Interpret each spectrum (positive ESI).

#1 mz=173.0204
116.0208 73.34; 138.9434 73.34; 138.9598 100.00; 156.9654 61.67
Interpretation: Best ion formula, uncertain: C3H10O6P+. Some main peaks are unassigned, so the spectrum may be mixed. RT 0.7 min.

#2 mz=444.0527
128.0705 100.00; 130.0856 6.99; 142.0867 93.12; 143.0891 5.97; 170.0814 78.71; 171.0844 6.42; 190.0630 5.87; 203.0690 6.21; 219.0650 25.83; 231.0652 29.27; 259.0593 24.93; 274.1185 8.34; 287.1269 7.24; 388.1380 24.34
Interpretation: Candidate ion formulas, none certain: C16H18N3O8S2+ (score 0.18, explains 88%); C18H19ClNO8S+ (score 0.10, explains 88%). RT 4.9 min.

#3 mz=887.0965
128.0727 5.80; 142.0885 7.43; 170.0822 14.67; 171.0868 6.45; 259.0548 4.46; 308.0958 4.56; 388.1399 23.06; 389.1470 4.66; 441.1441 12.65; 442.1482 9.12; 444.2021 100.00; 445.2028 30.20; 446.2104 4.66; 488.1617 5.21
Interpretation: Fragments with one fitting formula: 142.0885 C7H12NO2+, 128.0727 C6H10NO2+. RT 5.0 min.

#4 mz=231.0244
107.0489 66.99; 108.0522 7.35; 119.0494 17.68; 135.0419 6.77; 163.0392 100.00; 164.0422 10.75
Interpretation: Candidate ion formulas, none certain: C9H12O3PS+ (score 0.11, explains 57%). RT 5.5 min.

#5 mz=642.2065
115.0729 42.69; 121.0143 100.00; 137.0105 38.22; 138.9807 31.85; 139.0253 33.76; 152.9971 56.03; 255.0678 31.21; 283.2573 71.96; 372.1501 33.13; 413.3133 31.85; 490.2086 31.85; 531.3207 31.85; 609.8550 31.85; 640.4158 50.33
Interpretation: Best ion formula, uncertain: C28H36NO16+. This scan alone may not settle the call. RT 7.9 min.

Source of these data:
Acquired on: maXis
Preparation in this study: Compounds diluted from 10 mM DMSO stock to 10 µM in methanol; Kinetex C18 column, 7 min water-acetonitrile gradient with 0.1% formic acid; maXis qTOF, positive ESI, data-dependent MS/MS.
Sample: material: natural product library compound MLS001140705; method: Bruker maXis qTOF, positive ESI, C18 reversed phase LC-MS/MS; run type: standard
Data set: NIH Natural Products Library
